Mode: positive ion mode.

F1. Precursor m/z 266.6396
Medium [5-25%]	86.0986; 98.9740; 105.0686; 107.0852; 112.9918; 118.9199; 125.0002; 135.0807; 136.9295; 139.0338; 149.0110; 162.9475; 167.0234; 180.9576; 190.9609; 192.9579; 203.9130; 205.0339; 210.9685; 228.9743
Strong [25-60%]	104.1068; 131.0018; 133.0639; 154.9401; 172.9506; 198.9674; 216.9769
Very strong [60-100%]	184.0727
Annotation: Likely inorganic or metal-containing ion. A better scan would help confirm this. Retention time: 6.1 min.

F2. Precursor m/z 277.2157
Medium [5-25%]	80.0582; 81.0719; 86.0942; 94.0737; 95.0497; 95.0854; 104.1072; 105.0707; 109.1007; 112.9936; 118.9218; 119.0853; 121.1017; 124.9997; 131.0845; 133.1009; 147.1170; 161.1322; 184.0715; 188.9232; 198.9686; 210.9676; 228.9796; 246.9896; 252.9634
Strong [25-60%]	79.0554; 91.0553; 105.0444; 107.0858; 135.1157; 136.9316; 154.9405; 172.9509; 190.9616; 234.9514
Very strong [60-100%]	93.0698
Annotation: Composition C18H29O2+; not identified further. Much of the strong signal is not assigned to this ion. Retention time: 6.2 min.

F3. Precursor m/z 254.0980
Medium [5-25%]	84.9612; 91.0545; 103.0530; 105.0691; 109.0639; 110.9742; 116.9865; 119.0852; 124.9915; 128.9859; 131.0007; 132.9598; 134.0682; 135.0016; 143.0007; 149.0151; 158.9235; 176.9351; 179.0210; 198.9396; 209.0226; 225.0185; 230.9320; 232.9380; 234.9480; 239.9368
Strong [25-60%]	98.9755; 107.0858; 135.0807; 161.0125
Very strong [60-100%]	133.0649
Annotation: By mass alone: 135.0807 C9H11O+, 107.0858 C8H11+, 91.0545 C7H7+. Ranked ion formulas (unconfirmed): C16H13FNO+ (score 0.15, explains 35%). Retention time: 5.8 min.

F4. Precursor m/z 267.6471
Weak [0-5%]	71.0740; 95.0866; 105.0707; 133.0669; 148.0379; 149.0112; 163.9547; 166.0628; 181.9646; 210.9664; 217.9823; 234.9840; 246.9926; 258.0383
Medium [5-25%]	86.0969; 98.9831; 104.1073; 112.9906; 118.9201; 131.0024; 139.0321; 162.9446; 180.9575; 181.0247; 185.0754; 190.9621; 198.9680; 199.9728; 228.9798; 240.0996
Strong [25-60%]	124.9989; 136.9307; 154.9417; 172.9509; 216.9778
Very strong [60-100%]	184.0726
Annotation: Likely inorganic or metal-containing ion. A better scan would help confirm this. Retention time: 6.3 min.

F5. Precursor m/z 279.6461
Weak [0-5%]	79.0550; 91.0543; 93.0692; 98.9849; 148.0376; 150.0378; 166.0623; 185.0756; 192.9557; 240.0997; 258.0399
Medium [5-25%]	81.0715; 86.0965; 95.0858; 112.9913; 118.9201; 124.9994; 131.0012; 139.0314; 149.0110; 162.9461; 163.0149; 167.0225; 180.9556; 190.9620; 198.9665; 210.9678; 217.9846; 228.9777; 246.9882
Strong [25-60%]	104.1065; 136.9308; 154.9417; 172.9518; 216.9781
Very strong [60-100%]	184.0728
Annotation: No confident match or formula. Retention time: 6.3 min.

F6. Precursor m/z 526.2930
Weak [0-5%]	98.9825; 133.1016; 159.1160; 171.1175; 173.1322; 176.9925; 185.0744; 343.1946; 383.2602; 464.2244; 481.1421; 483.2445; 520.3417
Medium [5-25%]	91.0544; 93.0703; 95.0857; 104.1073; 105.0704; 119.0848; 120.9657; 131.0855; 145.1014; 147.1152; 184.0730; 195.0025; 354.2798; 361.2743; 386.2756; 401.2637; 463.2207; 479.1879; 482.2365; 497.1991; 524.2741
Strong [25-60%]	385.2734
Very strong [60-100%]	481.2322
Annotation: Composition C27H45NO7P+; not identified further. A better scan would help confirm this. Retention time: 6.2 min.

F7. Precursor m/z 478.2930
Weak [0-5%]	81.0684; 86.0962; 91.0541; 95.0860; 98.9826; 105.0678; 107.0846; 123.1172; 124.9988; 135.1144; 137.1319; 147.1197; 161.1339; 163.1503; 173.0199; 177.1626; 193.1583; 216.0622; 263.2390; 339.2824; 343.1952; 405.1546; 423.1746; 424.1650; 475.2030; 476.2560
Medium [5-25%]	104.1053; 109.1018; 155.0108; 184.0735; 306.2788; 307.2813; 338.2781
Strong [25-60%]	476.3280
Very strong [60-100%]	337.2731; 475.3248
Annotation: Composition C23H45NO7P+; not identified further. Much of the strong signal is not assigned to this ion. Retention time: 6.2 min.

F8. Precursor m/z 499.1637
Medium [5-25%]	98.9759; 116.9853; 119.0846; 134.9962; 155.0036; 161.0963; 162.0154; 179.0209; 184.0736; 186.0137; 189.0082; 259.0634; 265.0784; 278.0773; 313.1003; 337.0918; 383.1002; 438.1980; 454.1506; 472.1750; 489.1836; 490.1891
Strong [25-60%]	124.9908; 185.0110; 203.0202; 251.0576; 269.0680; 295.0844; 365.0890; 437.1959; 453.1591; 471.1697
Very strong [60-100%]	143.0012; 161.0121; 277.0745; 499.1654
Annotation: Likely metal adduct ion. A better scan would help confirm this. Retention time: 5.8 min.

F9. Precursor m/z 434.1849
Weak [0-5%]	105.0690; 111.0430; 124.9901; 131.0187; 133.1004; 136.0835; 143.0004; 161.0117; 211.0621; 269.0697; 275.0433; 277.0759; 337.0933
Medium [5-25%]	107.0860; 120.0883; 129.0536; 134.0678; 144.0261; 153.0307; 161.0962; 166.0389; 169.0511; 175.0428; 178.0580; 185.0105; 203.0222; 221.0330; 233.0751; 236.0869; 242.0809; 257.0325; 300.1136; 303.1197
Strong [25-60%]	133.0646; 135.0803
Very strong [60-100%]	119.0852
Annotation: By mass alone: 135.0803 C9H11O+, 119.0852 C9H11+. Retention time: 5.8 min.

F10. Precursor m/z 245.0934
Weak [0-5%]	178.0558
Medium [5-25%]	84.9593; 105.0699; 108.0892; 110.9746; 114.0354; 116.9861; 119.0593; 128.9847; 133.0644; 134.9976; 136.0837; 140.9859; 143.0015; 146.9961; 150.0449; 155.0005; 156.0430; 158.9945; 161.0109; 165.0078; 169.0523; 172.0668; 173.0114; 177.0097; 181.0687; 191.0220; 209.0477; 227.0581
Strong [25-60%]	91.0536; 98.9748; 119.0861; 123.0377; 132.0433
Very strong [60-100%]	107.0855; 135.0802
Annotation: By mass alone: 135.0802 C9H11O+, 107.0855 C8H11+, 105.0699 C8H9+, 91.0536 C7H7+. Possible markers: 91.0536 (benzyl or tropylium). Retention time: 5.7 min.

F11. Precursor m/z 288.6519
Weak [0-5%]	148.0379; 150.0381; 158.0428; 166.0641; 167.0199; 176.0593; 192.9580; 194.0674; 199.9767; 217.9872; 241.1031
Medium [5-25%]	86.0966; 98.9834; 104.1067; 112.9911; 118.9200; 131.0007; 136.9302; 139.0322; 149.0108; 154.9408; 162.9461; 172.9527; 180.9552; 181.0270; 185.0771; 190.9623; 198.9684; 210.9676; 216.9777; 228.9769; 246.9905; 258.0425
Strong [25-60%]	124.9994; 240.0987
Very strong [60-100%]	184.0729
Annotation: By mass alone: 86.0966 C5H12N+. Retention time: 6.3 min.

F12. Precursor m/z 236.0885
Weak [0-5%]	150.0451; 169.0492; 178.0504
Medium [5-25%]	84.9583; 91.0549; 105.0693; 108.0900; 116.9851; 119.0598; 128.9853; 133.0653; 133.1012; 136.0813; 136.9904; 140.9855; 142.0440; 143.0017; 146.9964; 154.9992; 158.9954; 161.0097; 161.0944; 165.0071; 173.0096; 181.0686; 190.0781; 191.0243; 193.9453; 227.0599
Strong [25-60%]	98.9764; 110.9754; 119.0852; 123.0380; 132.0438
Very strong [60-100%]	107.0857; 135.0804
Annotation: By mass alone: 135.0804 C9H11O+, 119.0598 C7H7N2+, 107.0857 C8H11+, 105.0693 C8H9+. Retention time: 5.8 min.

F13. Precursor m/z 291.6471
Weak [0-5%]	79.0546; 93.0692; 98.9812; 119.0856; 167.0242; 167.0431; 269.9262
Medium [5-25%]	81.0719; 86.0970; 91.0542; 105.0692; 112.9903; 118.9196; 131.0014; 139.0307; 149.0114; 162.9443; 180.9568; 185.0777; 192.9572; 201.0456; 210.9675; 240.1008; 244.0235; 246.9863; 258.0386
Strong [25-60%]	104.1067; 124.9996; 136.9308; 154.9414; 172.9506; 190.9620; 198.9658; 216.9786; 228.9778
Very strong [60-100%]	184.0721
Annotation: By mass alone: 91.0542 C7H7+. Retention time: 6.3 min.

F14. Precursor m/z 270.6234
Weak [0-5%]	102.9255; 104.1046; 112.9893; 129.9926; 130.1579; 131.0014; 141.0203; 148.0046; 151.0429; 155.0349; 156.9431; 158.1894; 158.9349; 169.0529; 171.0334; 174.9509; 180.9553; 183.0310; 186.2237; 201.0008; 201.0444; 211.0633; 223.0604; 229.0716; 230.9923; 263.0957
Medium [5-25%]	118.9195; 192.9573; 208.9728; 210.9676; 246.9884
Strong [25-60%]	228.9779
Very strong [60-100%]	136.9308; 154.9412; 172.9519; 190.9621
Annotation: Likely inorganic or metal-containing ion. Retention time: 6.2 min.

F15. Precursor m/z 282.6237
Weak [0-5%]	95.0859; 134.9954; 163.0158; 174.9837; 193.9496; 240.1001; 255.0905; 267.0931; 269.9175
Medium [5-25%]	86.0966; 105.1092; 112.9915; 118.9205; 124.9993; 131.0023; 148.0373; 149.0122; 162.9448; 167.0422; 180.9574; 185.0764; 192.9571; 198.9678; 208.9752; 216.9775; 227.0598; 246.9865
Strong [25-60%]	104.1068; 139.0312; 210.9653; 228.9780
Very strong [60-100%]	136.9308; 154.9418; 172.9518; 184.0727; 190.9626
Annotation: Likely inorganic or metal-containing ion. Retention time: 6.2 min.

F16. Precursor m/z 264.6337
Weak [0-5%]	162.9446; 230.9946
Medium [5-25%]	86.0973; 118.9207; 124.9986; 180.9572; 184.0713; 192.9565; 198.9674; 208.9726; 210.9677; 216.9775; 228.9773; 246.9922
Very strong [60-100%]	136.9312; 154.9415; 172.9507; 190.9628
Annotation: Likely inorganic or metal-containing ion. Retention time: 6.4 min.

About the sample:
Organism: Mus musculus
Instrument: impact
Study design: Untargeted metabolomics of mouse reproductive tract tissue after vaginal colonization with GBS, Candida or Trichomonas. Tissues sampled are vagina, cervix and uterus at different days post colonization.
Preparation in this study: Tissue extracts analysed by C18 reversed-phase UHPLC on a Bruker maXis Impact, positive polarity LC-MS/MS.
Material: vagina
Method: C18 RP-UHPLC positive maXis Impact
Keywords: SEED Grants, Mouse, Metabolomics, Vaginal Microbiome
